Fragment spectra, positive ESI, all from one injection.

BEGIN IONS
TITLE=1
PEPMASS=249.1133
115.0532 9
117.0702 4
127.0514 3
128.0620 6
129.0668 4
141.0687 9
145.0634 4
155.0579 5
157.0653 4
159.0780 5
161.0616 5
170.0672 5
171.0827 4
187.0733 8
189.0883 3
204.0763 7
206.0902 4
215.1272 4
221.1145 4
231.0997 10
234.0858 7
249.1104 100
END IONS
Mass differences fit C5H8O4 to 117.0702. Best ion formula, uncertain: C14H17O4+. Estimated probability 0.59. tR 163 s.
Structure candidates for C14H16O4 [M+H]+, most likely first: COc1cc2c(cc1CC1CO1)C(=O)C(C)OC2: 0.04; COc1ccc2c(c1CC1CO1)COC(C)C2=O: 0.04; COc1cc2c(cc1CC1CO1)COC(C)C2=O: 0.03; not listed: 0.89

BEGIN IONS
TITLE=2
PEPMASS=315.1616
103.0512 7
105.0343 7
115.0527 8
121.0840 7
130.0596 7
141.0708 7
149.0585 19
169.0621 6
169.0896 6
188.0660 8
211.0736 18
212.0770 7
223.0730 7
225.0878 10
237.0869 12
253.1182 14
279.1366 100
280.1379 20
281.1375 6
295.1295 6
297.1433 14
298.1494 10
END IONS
Reads as metal adduct ion. Estimated probability 0.55. tR 163 s.

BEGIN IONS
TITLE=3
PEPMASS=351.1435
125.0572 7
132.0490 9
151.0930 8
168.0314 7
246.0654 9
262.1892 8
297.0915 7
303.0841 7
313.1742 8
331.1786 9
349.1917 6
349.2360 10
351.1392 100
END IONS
Best ion formula, uncertain: C16H24NaO7+. Another ion of the same compound would help confirm this. tR 152 s.

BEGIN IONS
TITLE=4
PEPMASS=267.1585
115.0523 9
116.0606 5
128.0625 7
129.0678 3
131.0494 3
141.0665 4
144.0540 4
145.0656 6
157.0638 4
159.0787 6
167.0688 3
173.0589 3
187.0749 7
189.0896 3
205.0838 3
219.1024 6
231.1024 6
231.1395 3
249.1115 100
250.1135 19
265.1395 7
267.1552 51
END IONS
Reads as metal adduct ion. Estimated probability 0.56. tR 162 s.

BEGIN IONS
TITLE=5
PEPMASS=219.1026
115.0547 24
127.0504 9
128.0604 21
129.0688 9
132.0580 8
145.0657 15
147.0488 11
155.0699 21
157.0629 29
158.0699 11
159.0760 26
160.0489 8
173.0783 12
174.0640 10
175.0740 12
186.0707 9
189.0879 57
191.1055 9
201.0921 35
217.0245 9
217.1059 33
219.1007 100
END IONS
Mass differences fit H2O to 201.0921, CO to 191.1055. Best ion formula, uncertain: C13H15O3+. Estimated probability 0.60. tR 163 s.

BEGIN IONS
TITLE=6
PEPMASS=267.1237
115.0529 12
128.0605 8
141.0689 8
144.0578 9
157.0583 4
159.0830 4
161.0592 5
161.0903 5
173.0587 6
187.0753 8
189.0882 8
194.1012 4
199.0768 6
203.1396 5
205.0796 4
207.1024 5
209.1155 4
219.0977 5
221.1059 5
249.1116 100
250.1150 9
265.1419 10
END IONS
Mass differences fit H2O to 249.1116. Best ion formula, uncertain: C14H19O5+. This scan alone may not settle the call. Estimated probability 0.55. tR 163 s.

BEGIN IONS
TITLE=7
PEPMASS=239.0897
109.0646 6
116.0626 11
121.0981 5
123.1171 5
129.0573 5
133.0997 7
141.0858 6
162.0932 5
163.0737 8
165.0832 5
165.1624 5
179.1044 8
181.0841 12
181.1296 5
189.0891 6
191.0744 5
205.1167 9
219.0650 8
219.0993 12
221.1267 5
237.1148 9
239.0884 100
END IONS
Best ion formula, uncertain: C10H16NaO5+. Another ion of the same compound would help confirm this. tR 164 s.

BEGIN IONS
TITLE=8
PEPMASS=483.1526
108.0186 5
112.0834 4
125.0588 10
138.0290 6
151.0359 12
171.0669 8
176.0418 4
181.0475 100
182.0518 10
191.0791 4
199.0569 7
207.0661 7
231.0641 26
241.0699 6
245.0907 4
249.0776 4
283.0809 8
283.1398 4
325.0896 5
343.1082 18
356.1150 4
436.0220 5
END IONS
Best ion formula, uncertain: C22H27O12+. Another ion of the same compound would help confirm this. Estimated probability 0.57. tR 171 s.

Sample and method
Source: Homo sapiens
MS platform: maXis
Study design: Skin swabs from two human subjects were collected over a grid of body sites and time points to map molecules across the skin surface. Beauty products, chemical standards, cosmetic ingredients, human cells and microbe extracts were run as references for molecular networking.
Sample metadata: material: skin swab
Title: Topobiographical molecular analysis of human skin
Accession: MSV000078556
